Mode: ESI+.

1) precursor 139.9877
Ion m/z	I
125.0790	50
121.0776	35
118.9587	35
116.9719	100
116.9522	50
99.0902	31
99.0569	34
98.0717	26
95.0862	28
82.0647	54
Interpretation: Formula: undetermined. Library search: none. Retention time: 794 s.

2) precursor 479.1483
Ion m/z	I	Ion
479.1490	20	precursor
462.2372	11
371.0962	7
270.0876	9
269.0812	39	C16H13O4+
252.0673	10
251.0676	100	C14H12NaO3+
213.0530	10
200.1065	24
158.0600	15
Interpretation: Ion formula C28H24NaO6+; adduct and structure open. This scan alone may not settle the call. Retention time: 420 s.

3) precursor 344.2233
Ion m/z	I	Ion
342.1562	6
323.1898	9
314.1864	8
304.1583	6
300.1689	17
299.1657	100	C19H23O3+ loss of C2H7N
299.1005	7
275.1452	7
243.1008	24	C15H15O3+ loss of C6H15N
187.0388	25	C11H7O3+ loss of C10H23N
Interpretation: Ion formula probably C21H30NO3+. This scan alone may not settle the call. Retention time: 436 s.

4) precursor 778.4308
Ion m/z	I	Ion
404.1929	8
403.1883	100	C26H27O4+
382.2057	4
381.2071	8	C24H29O4+
336.1252	5
335.1252	40	C21H19O4+
334.1202	39	C24H16NO+
319.0975	3
313.1448	17	C19H21O4+
271.1036	3
Interpretation: Ion C48H60NO8+, likely [2M+NH4]+ of C24H28O4; structure open. Likely class: Coumarins and derivatives. Another ion of the same compound would help confirm this. Retention time: 561 s.

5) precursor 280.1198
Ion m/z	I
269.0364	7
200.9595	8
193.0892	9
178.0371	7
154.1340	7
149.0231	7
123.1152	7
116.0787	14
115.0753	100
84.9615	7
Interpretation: Formula candidates: C11H22NO5S+, score 0.17; C14H18NO5+, score 0.14. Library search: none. Retention time: 277 s.

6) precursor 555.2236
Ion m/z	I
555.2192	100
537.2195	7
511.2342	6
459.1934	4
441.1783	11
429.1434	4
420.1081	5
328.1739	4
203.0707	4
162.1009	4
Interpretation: Ion formula probably C28H36NaO10+. This scan alone may not settle the call. Retention time: 211 s.

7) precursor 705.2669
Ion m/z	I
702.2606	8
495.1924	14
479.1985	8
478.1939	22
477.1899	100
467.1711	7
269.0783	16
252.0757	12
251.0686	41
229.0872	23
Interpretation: Formula candidates: C42H41O10+, score 0.13. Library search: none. Retention time: 344 s.

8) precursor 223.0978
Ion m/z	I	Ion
223.0969	69	precursor
218.0121	4
208.0363	11
185.0337	4
178.0700	3
176.9830	4
161.0968	6	C11H13O+ loss of CH2O3
151.0455	3
122.0333	6
121.0282	100	C7H5O2+ loss of C5H10O2
Interpretation: Ion C12H15O4+, likely [M+H]+ of C12H14O4; structure open. This scan alone may not settle the call. Retention time: 156 s.

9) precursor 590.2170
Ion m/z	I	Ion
350.1441	4
349.1423	31
347.1044	16
346.1057	87
345.2437	8
325.1365	4
324.1250	10	C19H18NO4+
285.1133	28	C17H17O4+
268.1014	9
267.1003	100
Interpretation: Ion formula probably C34H33NNaO7+. Retention time: 399 s.

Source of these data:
Sample origin: Citrus sinensis
Acquired on: maXis 4G
Preparation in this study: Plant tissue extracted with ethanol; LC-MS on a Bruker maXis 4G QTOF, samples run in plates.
Genotype: rootstock: Swingle
Strain: Hamlin
Hlb disease rating: 3.5
Material: Roots
Study: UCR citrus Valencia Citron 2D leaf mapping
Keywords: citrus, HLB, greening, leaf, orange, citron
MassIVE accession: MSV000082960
